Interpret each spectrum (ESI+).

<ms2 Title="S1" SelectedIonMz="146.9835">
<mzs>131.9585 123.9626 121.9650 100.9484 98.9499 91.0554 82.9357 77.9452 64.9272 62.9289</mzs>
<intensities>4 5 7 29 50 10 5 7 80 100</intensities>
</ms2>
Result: Likely inorganic or metal-containing ion. (p = 0.80). Elutes at 14.4 min.

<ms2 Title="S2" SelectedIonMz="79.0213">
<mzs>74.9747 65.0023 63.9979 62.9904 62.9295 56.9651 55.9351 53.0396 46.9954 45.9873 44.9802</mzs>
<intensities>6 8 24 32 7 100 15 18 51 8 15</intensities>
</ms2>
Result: Likely formula C2H6OS ([M+H]+, ion C2H7OS+). Much of the strong signal is not assigned to this ion. Elutes at 6.2 min.

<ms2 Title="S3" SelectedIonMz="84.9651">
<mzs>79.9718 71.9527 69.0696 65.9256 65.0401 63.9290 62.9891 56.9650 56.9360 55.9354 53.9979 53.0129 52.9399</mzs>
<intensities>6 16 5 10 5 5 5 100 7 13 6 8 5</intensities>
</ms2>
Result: Likely inorganic or metal-containing ion. (p = 0.80). Elutes at 7.4 min.

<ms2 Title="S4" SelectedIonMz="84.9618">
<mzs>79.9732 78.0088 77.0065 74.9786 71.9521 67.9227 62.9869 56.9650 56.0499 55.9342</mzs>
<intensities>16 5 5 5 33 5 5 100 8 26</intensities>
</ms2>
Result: Likely inorganic or metal-containing ion. (p = 0.80). Elutes at 5.8 min.

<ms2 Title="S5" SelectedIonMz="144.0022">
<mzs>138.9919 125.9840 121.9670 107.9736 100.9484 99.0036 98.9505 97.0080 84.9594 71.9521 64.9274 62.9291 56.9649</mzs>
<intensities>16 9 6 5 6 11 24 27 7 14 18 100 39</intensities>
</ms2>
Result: Likely inorganic or metal-containing ion. (p = 0.80). Elutes at 7.3 min.

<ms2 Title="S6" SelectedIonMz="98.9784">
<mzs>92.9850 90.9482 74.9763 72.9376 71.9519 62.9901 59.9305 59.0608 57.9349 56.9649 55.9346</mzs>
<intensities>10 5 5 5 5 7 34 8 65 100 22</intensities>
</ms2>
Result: Likely inorganic or metal-containing ion. (p = 0.80). Elutes at 9.5 min.

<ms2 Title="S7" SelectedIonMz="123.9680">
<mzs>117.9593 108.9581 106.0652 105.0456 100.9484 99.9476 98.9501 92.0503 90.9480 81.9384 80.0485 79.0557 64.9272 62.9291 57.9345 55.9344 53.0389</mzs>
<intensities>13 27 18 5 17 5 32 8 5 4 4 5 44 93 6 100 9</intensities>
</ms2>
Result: Likely inorganic or metal-containing ion. (p = 0.80). Elutes at 15.1 min.

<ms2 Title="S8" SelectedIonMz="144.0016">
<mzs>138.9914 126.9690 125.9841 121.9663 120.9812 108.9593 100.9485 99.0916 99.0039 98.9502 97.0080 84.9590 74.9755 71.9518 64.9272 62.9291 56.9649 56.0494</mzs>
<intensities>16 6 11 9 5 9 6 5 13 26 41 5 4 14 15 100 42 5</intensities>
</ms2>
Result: Likely inorganic or metal-containing ion. (p = 0.80). Elutes at 6.3 min.

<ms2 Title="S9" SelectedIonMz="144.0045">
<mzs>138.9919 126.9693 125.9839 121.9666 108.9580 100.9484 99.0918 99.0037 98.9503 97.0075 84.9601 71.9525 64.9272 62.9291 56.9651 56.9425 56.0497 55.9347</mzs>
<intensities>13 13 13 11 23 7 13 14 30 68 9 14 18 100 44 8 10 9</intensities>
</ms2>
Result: Likely inorganic or metal-containing ion. (p = 0.80). Elutes at 4.9 min.

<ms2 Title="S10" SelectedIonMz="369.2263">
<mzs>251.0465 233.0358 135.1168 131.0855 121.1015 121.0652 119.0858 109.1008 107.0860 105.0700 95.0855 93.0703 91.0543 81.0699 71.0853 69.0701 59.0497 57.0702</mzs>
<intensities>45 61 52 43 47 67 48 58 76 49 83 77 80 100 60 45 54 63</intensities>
<label>"" "" "C10H15+" "C10H11+" "C9H13+" "C8H9O+" "C9H11+" "C8H13+" "C8H11+" "C8H9+" "C7H11+" "C7H9+" "C7H7+" "C6H9+" "C5H11+" "C5H9+" "C3H7O+" "C4H9+"</label>
</ms2>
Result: Tentative composition C18H34NaO6+. (p = 0.71). Elutes at 11.6 min.
Ranked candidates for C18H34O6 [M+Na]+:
  Sorbitan monolaurate, CCCCCCCCCCCC(=O)OCC(O)C1OCC(O)C1O: 0.16
  none of these: 0.84

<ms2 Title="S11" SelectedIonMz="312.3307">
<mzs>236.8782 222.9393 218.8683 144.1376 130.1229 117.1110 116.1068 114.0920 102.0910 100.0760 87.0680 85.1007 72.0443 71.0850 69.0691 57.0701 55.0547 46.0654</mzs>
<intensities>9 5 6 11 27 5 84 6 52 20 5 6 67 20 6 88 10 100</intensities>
<label>"" "" "" "C8H18NO+" "C7H16NO+" "" "C6H14NO+" "C6H12NO+" "C5H12NO+" "C5H10NO+" "" "C6H13+" "C3H6NO+" "C5H11+" "C5H9+" "C4H9+" "C4H7+" "C2H8N+"</label>
</ms2>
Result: Tentative composition C20H42NO+. (p = 0.61). Elutes at 15.3 min.

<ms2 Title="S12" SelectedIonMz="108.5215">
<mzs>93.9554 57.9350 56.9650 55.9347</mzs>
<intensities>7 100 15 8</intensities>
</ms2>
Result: Likely inorganic or metal-containing ion. (p = 0.80). Elutes at 10.5 min.

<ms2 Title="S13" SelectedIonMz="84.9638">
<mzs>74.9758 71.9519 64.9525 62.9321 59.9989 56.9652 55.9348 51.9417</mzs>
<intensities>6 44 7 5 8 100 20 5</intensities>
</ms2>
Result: Likely inorganic or metal-containing ion. (p = 0.80). Elutes at 5.6 min.

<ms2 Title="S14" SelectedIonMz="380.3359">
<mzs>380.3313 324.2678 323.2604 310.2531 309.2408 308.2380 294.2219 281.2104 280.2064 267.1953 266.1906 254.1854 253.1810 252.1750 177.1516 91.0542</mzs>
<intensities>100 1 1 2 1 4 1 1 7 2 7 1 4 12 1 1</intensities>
<label>"C27H42N+ (precursor)" "C23H34N+ (C4H8 lost)" "" "C22H32N+ (C5H10 lost)" "" "C22H30N+ (C5H12 lost)" "C21H28N+ (C6H14 lost)" "" "C20H26N+" "" "C19H24N+" "" "" "C18H22N+" "" "C7H7+"</label>
</ms2>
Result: Tentative composition C27H42N+. (p = 0.58). Elutes at 10.5 min.

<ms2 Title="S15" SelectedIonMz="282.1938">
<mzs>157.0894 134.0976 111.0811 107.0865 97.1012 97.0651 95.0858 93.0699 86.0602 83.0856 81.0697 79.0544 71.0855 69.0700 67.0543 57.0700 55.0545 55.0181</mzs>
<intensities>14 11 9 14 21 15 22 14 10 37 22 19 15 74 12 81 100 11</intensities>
<label>"" "" "C7H11O+" "C8H11+" "C7H13+" "C6H9O+" "C7H11+" "C7H9+" "" "C6H11+" "C6H9+" "C6H7+" "C5H11+" "C5H9+" "C5H7+" "C4H9+" "C4H7+" "C3H3O+"</label>
</ms2>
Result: Tentative composition C12H28NO6+. This spectrum alone may not be enough to confirm it. (p = 0.57). Elutes at 12.7 min.

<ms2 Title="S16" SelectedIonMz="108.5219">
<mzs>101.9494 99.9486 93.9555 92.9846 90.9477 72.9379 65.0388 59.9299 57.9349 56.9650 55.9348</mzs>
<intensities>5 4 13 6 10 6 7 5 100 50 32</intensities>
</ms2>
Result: Likely inorganic or metal-containing ion. (p = 0.80). Elutes at 9.6 min.

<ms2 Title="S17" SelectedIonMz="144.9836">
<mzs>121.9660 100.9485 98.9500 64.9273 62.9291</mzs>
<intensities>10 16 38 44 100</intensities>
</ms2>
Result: Likely inorganic or metal-containing ion. (p = 0.80). Elutes at 13.0 min.

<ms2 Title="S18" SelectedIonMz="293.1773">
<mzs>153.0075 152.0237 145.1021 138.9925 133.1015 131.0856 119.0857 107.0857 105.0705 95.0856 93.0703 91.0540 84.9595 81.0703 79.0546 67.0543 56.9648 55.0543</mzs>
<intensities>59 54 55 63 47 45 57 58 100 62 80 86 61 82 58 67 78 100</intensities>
<label>"" "" "C11H13+" "" "C10H13+" "C10H11+" "C9H11+" "C8H11+" "C8H9+" "C7H11+" "C7H9+" "C7H7+" "" "C6H9+" "C6H7+" "C5H7+" "" "C4H7+"</label>
</ms2>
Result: Tentative composition C17H25O4+. (p = 0.78). Elutes at 8.2 min.

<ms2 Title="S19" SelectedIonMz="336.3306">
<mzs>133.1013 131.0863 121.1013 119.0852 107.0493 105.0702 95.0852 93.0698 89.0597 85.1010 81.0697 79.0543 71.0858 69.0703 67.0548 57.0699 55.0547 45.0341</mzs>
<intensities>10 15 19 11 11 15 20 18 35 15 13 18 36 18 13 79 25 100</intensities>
<label>"C10H13+" "C10H11+" "C9H13+" "C9H11+" "C7H7O+" "C8H9+" "C7H11+" "C7H9+" "" "C6H13+" "C6H9+" "C6H7+" "C5H11+" "C5H9+" "C5H7+" "C4H9+" "C4H7+" "C2H5O+"</label>
</ms2>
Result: Ion formula C22H42NO+; adduct and structure open. A better scan would help confirm this. (p = 0.95). Elutes at 12.1 min.

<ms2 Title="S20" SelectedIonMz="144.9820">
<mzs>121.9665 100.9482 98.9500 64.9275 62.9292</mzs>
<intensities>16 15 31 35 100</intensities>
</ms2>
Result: Likely inorganic or metal-containing ion. (p = 0.80). Elutes at 13.5 min.

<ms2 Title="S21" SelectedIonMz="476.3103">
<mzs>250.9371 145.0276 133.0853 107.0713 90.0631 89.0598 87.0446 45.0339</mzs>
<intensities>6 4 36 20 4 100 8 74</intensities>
<label>"" "C9H5O2+" "C6H13O3+ from *CCOCCOCCO" "C4H11O3+ from *OCCOCCO" "" "C4H9O2+ from *CCOCCO" "C4H7O2+" "C2H5O+"</label>
</ms2>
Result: Likely decaethylene glycol, OCCOCCOCCOCCOCCOCCOCCOCCOCCOCCO (C20H42O11, [M+NH4]+). (p = 0.85). Elutes at 5.9 min.
Ranked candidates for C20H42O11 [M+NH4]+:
  decaethylene glycol, OCCOCCOCCOCCOCCOCCOCCOCCOCCOCCO: 0.85
  none of these: 0.15

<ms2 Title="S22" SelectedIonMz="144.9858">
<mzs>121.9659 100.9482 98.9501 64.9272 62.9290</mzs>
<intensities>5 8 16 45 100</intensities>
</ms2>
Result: Likely inorganic or metal-containing ion. (p = 0.80). Elutes at 15.2 min.

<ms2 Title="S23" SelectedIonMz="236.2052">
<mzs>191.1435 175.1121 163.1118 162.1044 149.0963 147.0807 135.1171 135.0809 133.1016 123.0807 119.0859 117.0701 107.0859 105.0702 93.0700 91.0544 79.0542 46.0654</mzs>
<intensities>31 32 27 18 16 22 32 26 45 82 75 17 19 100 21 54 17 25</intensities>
<label>"C13H19O+ (C2H7N lost)" "" "C11H15O+ (C4H11N lost)" "C11H14O+•" "C10H13O+ (C5H13N lost)" "" "C10H15+" "C9H11O+" "C10H13+" "C8H11O+" "C9H11+" "C9H9+" "C8H11+" "C8H9+" "C7H9+" "C7H7+" "C6H7+" "C2H8N+"</label>
</ms2>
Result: Tentative composition C15H26NO+. This spectrum alone may not be enough to confirm it. (p = 0.62). Elutes at 7.6 min.

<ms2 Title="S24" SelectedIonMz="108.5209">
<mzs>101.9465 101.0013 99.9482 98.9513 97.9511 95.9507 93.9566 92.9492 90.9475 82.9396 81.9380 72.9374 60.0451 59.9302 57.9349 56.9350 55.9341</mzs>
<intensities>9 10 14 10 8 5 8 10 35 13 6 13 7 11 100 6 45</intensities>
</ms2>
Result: Likely inorganic or metal-containing ion. (p = 0.80). Elutes at 14.6 min.

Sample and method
Organism or sample type: Psiadia lucida
Preparation in this study: Plant extracts in hexane or methanol; LC-MS/MS with collision energies of 20 and 40 eV; different injection volumes.
Extract: hexane extract
Study: LC-MS/MS analysis of Psiadia lucida from Madagascar
Tags: Psiadia, lucida, Madagascar
